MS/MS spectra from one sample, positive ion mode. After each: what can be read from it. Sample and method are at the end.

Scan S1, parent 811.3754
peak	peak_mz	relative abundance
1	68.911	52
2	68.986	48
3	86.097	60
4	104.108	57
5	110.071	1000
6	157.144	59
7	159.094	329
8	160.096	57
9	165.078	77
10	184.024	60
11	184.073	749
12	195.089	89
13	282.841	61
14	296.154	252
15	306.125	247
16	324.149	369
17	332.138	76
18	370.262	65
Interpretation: Fragments with one fitting formula: 157.144 C7H17N4+, 104.108 C5H14NO+, 86.097 C5H12N+. RT = 2.5 min

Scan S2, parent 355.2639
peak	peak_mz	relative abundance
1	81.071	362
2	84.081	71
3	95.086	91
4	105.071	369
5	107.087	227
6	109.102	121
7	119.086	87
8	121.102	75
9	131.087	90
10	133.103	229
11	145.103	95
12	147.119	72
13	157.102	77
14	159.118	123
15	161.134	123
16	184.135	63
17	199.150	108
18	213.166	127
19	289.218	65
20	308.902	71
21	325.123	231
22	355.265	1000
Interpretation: Fragments with one fitting formula: 119.086 C9H11+, 109.102 C8H13+, 105.071 C8H9+, 95.086 C7H11+, 84.081 C5H10N+, 81.071 C6H9+. RT = 3.7 min

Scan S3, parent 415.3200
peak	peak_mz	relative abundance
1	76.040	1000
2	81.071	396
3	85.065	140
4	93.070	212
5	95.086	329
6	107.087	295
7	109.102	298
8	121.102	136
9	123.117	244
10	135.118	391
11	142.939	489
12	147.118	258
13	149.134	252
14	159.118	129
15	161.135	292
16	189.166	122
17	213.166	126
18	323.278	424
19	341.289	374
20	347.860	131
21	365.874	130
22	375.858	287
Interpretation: Ion formula C27H43O3+; adduct and structure open. A better scan would help confirm this. Much of the strong signal is not assigned to this ion. RT = 4.2 min

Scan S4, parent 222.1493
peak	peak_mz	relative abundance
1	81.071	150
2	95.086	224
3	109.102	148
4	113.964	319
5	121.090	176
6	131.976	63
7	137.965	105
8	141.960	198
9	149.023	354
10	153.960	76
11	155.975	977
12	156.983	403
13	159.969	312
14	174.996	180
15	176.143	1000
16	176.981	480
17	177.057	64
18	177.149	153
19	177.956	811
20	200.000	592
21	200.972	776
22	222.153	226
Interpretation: Ion formula C13H20NO2+; adduct and structure open. Much of the strong signal is not assigned to this ion. RT = 4.4 min

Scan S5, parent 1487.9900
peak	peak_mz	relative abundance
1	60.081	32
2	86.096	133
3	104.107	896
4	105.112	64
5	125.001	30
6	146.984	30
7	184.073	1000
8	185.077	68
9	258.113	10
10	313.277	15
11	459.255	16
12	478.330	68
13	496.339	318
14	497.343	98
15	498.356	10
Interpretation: Fragments with one fitting formula: 104.107 C5H14NO+, 86.096 C5H12N+. RT = 5.1 min

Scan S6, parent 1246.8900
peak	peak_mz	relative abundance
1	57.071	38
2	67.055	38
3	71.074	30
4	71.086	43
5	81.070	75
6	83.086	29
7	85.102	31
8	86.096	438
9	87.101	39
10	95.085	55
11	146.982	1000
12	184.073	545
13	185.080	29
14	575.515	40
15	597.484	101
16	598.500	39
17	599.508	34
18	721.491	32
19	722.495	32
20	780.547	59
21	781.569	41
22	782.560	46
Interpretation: Fragments with one fitting formula: 95.085 C7H11+, 86.096 C5H12N+, 81.070 C6H9+. RT = 5.4 min

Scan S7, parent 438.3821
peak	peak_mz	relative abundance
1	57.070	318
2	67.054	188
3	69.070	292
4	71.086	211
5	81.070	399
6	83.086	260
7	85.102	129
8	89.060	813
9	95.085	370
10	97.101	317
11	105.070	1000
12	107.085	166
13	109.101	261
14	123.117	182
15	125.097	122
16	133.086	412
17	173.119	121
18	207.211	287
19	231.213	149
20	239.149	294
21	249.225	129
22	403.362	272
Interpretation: Fragments with one fitting formula: 123.117 C9H15+, 109.101 C8H13+, 107.085 C8H11+, 105.070 C8H9+, 97.101 C7H13+, 95.085 C7H11+, 89.060 C4H9O2+, 85.102 C6H13+, 83.086 C6H11+, 81.070 C6H9+, 71.086 C5H11+, 69.070 C5H9+, 67.054 C5H7+, 57.070 C4H9+. RT = 5.6 min

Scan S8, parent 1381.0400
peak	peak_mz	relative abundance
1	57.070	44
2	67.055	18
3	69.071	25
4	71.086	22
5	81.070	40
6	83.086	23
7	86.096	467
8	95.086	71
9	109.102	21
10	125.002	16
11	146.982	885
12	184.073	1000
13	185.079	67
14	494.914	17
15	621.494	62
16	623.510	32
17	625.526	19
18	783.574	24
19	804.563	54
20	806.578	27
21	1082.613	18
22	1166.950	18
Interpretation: Fragments with one fitting formula: 95.086 C7H11+, 86.096 C5H12N+. RT = 6.0 min

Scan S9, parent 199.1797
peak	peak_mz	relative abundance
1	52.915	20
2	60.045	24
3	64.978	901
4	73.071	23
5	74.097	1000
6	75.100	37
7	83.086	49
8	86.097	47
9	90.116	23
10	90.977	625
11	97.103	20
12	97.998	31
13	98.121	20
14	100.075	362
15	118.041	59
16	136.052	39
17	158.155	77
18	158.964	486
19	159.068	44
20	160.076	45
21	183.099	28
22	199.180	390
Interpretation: Ion formula C11H23N2O+; adduct and structure open. A better scan would help confirm this. Much of the strong signal is not assigned to this ion. RT = 6.2 min

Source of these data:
Sample origin: Homo sapiens
Instrument: Q Exactive
Preparation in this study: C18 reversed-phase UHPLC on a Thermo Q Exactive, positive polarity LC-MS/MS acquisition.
Material: blood plasma
Method: C18 RP-UHPLC, positive mode, Q Exactive
Project: ONR HumanStudy
